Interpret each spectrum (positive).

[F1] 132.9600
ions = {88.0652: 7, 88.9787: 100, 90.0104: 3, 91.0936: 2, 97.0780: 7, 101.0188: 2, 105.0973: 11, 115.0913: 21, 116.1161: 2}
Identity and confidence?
Reads as inorganic or metal-containing ion. This scan alone may not settle the call. (p = 0.78). Retention 6.9 min.

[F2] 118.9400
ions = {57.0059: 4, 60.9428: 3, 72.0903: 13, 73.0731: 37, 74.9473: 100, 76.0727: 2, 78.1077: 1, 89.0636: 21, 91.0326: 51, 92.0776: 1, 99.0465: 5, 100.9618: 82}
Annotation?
Reads as inorganic or metal-containing ion. This scan alone may not settle the call. (p = 0.78). Retention 6.9 min.

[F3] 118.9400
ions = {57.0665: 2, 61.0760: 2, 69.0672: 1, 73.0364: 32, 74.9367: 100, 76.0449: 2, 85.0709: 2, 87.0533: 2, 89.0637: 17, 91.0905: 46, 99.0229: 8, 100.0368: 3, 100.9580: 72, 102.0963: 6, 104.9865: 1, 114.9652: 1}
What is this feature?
Reads as inorganic or metal-containing ion. (p = 0.80). Retention 6.9 min.

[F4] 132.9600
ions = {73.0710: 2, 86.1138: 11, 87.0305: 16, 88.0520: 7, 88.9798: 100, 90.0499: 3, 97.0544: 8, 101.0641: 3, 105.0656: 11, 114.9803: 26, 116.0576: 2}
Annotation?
Reads as inorganic or metal-containing ion. This scan alone may not settle the call. (p = 0.78). Retention 6.9 min.

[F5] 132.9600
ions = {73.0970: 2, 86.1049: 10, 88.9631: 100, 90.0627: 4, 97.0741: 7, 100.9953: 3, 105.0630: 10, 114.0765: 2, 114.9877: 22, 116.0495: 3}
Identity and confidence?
Reads as inorganic or metal-containing ion. This scan alone may not settle the call. (p = 0.78). Retention 6.9 min.

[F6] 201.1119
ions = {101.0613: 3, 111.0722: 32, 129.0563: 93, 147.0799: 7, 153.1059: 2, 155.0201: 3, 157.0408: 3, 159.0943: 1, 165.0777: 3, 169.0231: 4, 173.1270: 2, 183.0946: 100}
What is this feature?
Tentative composition C10H17O4+. This scan alone may not settle the call. Much of the strong signal is not assigned to this ion. Retention 6.8 min.

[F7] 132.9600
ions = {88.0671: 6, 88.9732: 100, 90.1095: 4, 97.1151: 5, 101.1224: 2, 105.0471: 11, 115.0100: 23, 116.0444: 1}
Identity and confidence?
Reads as inorganic or metal-containing ion. This scan alone may not settle the call. (p = 0.78). Retention 6.9 min.

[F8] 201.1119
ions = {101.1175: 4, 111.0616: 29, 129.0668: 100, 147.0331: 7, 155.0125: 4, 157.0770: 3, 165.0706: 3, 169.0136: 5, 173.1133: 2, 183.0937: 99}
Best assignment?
Tentative composition C10H17O4+. This scan alone may not settle the call. Much of the strong signal is not assigned to this ion. Retention 6.9 min.

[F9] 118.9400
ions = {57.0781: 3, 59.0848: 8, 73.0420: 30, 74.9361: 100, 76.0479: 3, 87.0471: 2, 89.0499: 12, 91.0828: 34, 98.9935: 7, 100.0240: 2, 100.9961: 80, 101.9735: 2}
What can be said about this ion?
Reads as inorganic or metal-containing ion. This scan alone may not settle the call. (p = 0.78). Retention 6.9 min.

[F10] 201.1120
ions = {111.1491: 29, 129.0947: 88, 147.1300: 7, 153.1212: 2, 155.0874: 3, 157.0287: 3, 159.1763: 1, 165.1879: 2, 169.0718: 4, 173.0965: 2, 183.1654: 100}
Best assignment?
Tentative composition C10H17O4+. This scan alone may not settle the call. Much of the strong signal is not assigned to this ion. Retention 6.9 min.

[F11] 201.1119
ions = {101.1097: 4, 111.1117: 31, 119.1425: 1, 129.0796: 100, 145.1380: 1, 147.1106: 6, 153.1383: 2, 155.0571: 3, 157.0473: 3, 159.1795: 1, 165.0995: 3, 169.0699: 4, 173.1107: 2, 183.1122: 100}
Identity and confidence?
Tentative composition C10H17O4+. This scan alone may not settle the call. Much of the strong signal is not assigned to this ion. Retention 7.0 min.

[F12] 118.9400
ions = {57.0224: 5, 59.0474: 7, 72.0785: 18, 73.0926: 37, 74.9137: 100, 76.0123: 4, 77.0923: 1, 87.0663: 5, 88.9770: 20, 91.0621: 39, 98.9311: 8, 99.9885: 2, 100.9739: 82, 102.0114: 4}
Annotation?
Reads as inorganic or metal-containing ion. This scan alone may not settle the call. (p = 0.78). Retention 6.9 min.

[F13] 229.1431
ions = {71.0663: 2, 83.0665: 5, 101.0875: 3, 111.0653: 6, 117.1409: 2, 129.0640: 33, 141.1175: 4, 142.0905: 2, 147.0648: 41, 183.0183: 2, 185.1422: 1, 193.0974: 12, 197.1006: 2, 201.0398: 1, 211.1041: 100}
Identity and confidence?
Ion formula C12H21O4+; adduct and structure open. This scan alone may not settle the call. Much of the strong signal is not assigned to this ion. Retention 6.9 min.

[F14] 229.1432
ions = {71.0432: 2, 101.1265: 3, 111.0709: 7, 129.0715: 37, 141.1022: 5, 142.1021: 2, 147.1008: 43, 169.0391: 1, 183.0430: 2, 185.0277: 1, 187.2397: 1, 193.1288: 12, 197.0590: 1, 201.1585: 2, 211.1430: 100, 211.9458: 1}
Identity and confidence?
Tentative composition C12H21O4+. This scan alone may not settle the call. Much of the strong signal is not assigned to this ion. Retention 6.9 min.

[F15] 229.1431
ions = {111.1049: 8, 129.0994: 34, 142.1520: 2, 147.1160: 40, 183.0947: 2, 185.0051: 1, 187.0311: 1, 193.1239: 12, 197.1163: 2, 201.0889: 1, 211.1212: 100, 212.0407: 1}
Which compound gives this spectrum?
Tentative composition C12H21O4+. This scan alone may not settle the call. Much of the strong signal is not assigned to this ion. Retention 6.9 min.

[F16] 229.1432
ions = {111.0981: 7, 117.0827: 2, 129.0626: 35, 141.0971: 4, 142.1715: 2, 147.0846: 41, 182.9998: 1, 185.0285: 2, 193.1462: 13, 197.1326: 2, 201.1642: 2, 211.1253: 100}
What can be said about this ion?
Tentative composition C12H21O4+. This scan alone may not settle the call. Much of the strong signal is not assigned to this ion. Retention 6.9 min.

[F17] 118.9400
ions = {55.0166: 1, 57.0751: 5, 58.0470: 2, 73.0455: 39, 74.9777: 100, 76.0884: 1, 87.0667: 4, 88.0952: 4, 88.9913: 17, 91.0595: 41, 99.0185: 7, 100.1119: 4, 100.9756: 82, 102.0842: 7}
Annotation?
Reads as inorganic or metal-containing ion. This scan alone may not settle the call. (p = 0.78). Retention 6.8 min.

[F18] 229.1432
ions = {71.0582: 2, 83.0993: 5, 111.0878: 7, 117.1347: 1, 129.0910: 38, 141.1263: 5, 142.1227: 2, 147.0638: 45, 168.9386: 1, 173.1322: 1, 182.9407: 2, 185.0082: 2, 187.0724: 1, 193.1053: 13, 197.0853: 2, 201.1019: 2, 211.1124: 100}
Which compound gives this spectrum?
Ion formula C12H21O4+; adduct and structure open. This scan alone may not settle the call. Much of the strong signal is not assigned to this ion. Retention 6.9 min.

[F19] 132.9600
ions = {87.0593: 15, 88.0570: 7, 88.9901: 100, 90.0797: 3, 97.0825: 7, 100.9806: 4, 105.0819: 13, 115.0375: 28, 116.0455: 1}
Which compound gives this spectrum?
Reads as inorganic or metal-containing ion. This scan alone may not settle the call. (p = 0.78). Retention 6.9 min.

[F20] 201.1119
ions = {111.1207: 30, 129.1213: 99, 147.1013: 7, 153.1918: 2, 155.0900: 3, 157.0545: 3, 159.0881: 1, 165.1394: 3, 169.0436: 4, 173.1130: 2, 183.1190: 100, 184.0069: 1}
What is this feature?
Tentative composition C10H17O4+. This scan alone may not settle the call. Much of the strong signal is not assigned to this ion. Retention 6.9 min.

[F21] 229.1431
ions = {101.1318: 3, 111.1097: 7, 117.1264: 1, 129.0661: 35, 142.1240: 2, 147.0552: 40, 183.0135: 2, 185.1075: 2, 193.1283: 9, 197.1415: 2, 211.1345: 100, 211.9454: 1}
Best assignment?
Likely formula C12H20O4 ([M+H]+, ion C12H21O4+). This scan alone may not settle the call. (p = 0.71). Retention 6.9 min.
Annotated peaks: 211.1345 C12H19O3+ (loss of H2O)

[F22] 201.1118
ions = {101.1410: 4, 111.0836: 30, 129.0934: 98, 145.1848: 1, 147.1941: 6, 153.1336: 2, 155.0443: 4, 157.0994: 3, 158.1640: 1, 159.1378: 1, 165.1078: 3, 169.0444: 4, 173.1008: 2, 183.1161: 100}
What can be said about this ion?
Tentative composition C10H17O4+. This scan alone may not settle the call. Much of the strong signal is not assigned to this ion. Retention 6.9 min.

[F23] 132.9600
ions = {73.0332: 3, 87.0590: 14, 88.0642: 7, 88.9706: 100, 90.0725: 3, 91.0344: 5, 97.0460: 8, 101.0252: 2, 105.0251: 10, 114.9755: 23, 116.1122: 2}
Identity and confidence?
Reads as inorganic or metal-containing ion. This scan alone may not settle the call. (p = 0.78). Retention 6.9 min.

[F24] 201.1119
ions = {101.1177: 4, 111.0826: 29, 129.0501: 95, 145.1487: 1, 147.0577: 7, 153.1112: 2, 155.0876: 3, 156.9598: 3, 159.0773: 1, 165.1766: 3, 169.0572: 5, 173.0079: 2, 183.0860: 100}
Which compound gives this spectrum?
Tentative composition C10H17O4+. This scan alone may not settle the call. Much of the strong signal is not assigned to this ion. Retention 6.9 min.

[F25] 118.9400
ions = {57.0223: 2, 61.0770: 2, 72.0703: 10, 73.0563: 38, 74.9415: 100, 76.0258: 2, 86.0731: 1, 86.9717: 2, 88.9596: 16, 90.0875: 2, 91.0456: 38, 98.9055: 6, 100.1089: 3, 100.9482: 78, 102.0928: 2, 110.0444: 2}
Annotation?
Reads as inorganic or metal-containing ion. This scan alone may not settle the call. (p = 0.78). Retention 6.9 min.

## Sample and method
MS platform: LTQ Orbitrap Velos (Thermo Scientific)
Study design: Untargeted metabolomics of maternal plasma to study metabolic changes across the three trimesters of pregnancy. Runs are individual plasma samples and pooled QC injections acquired in two batches in positive mode.
Run type: pooled QC
Project: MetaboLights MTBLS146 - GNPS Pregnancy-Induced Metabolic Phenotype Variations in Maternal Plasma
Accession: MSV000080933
